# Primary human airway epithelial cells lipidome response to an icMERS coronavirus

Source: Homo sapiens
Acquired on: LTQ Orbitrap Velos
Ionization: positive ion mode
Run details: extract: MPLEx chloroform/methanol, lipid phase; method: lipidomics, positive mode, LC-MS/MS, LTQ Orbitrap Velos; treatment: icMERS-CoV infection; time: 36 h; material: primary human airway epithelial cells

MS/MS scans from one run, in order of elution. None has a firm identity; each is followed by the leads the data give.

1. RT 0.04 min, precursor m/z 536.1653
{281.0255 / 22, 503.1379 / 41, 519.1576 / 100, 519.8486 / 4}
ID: Likely siloxane background ion. A better scan would help confirm this.

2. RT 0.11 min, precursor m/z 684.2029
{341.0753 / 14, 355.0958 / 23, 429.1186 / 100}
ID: Likely siloxane background ion. A better scan would help confirm this.

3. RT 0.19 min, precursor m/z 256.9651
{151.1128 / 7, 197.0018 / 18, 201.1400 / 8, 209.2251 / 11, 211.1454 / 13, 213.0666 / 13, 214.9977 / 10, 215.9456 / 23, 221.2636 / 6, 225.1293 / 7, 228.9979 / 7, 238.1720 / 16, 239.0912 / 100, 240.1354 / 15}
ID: Likely inorganic or metal-containing ion. A better scan would help confirm this.

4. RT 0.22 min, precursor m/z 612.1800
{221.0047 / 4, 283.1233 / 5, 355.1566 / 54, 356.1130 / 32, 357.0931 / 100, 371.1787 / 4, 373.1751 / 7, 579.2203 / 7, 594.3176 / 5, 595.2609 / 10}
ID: Likely siloxane background ion. A better scan would help confirm this.

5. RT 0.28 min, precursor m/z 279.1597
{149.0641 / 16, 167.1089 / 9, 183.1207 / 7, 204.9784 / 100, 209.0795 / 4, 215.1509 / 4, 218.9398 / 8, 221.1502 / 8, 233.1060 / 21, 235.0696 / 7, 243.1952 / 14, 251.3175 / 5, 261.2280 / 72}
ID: Best ion formula, uncertain: C16H23O4+. A better scan would help confirm this. Some main peaks are unassigned, so the spectrum may be mixed.

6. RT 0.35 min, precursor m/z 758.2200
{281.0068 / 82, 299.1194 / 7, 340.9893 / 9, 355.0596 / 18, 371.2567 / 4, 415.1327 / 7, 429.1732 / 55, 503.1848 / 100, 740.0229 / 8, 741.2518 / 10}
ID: Likely siloxane background ion. A better scan would help confirm this.

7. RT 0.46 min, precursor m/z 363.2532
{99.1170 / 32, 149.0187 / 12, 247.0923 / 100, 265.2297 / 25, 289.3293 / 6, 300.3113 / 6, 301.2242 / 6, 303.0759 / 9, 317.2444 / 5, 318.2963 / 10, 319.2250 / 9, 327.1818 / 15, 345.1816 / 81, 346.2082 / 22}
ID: Best ion formula, uncertain: C22H35O4+. Some main peaks are unassigned, so the spectrum may be mixed.

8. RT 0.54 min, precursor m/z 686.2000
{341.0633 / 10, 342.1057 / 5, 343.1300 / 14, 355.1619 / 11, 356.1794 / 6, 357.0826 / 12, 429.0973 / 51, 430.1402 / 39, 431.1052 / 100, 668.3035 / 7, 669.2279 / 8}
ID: Likely siloxane background ion. A better scan would help confirm this.

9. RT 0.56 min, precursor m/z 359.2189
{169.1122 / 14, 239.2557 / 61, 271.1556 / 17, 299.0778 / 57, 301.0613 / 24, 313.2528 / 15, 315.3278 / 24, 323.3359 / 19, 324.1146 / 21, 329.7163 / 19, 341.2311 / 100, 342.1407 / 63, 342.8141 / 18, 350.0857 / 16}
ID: Best ion formula, uncertain: C20H32NaO4+. Some main peaks are unassigned, so the spectrum may be mixed.

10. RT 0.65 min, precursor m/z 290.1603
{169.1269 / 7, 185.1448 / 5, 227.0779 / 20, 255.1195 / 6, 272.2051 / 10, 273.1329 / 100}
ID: Likely formula C13H20O6 ([M+NH4]+, ion C13H24NO6+). A better scan would help confirm this.
Peak formulas, by exact mass: 273.1329: C13H21O6+ loss of NH3
Chance of each structure for C13H20O6 [M+NH4]+: 6,8-dioxotridecanedioic acid, O=C(O)CCCCC(=O)CC(=O)CCCCC(=O)O, p=4%; CCC1CC(=O)OC(C)CC(=O)OC(C)CC(=O)O1, p=3%; CC(C)(CC(=O)CC(=O)CC(C)(C)C(=O)O)C(=O)O (in silico), p=3%; none of these, p=90%

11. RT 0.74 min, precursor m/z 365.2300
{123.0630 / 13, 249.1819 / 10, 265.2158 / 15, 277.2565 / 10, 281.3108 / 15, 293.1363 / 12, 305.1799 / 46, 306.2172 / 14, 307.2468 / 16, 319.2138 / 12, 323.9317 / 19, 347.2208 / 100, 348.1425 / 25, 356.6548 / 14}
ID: Neutral losses: H2O to 347.2208.

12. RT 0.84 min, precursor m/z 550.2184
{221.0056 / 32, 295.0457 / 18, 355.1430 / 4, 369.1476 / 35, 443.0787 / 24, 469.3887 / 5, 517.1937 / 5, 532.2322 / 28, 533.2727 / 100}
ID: Likely siloxane background ion. A better scan would help confirm this.

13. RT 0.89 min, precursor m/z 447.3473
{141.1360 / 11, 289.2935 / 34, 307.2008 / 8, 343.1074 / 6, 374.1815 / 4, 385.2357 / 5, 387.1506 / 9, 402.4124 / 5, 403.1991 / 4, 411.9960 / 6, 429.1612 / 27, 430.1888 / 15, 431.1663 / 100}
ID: Best ion formula, uncertain: C28H47O4+. Some main peaks are unassigned, so the spectrum may be mixed.

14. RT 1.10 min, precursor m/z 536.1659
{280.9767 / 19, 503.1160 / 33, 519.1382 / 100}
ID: Likely siloxane background ion. A better scan would help confirm this.

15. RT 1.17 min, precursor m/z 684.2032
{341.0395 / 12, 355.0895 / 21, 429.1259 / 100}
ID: Likely siloxane background ion. A better scan would help confirm this.

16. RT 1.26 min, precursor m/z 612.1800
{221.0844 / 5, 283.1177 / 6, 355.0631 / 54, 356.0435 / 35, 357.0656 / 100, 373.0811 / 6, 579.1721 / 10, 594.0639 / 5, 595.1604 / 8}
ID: Likely siloxane background ion. A better scan would help confirm this.

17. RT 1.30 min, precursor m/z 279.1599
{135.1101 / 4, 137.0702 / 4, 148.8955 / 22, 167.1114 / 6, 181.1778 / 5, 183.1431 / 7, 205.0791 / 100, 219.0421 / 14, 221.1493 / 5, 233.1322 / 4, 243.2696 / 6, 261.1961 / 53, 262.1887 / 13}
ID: Best ion formula, uncertain: C16H23O4+. A better scan would help confirm this. Some main peaks are unassigned, so the spectrum may be mixed.

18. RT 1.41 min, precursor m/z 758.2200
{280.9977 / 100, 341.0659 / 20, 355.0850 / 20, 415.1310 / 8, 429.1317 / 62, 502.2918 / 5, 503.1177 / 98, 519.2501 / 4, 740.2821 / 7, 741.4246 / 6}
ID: Likely siloxane background ion. A better scan would help confirm this.

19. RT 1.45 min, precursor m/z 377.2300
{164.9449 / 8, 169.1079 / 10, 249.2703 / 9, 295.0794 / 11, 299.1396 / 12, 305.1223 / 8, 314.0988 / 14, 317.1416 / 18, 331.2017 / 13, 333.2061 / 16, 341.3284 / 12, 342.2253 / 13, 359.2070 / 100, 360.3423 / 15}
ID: Best ion formula, uncertain: C20H34NaO5+. A better scan would help confirm this. Some main peaks are unassigned, so the spectrum may be mixed.

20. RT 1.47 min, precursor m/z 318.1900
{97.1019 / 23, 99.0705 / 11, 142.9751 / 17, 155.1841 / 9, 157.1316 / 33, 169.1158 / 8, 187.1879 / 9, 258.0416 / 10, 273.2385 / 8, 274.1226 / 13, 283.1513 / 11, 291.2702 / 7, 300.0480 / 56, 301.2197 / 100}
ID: The ion is C15H28NO6+. A better scan would help confirm this. Some main peaks are unassigned, so the spectrum may be mixed.

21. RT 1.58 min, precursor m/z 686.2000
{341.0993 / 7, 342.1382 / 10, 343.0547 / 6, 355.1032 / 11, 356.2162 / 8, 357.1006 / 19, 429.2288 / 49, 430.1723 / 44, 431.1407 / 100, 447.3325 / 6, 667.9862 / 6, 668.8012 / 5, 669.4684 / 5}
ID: Likely siloxane background ion. A better scan would help confirm this.

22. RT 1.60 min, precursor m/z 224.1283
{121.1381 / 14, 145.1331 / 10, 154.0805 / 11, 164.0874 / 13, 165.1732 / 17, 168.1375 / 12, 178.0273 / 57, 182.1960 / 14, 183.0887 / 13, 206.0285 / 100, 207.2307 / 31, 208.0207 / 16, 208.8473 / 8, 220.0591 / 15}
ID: Best ion formula, uncertain: C12H18NO3+. A better scan would help confirm this. Some main peaks are unassigned, so the spectrum may be mixed.

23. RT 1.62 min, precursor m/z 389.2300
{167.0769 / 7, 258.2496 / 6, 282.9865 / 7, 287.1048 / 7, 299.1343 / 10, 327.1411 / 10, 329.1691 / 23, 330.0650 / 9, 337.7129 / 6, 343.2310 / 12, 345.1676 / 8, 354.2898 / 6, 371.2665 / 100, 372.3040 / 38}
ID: Best ion formula, uncertain: C21H34NaO5+. A better scan would help confirm this. Some main peaks are unassigned, so the spectrum may be mixed.

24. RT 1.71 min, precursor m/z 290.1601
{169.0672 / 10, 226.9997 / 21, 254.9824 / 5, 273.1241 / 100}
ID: The ion is C13H24NO6+. A better scan would help confirm this. Some main peaks are unassigned, so the spectrum may be mixed.

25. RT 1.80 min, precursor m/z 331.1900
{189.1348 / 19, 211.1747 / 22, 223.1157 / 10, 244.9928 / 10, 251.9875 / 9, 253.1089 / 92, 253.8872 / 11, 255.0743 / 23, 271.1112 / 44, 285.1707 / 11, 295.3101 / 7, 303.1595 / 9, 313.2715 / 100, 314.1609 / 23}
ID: Best ion formula, uncertain: C20H27O4+. A better scan would help confirm this. Some main peaks are unassigned, so the spectrum may be mixed.

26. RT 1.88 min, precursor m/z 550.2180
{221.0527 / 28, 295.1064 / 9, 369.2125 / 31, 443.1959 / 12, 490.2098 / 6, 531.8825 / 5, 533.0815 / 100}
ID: Likely siloxane background ion. A better scan would help confirm this.

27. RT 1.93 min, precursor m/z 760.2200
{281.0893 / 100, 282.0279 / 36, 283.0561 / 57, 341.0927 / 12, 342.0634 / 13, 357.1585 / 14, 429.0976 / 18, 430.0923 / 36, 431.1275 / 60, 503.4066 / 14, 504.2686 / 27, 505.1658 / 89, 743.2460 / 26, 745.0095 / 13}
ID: Likely siloxane background ion. A better scan would help confirm this.

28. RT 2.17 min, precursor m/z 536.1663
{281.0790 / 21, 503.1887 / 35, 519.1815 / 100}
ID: Likely siloxane background ion. A better scan would help confirm this.

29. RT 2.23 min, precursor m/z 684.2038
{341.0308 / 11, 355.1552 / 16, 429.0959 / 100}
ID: Likely siloxane background ion. A better scan would help confirm this.
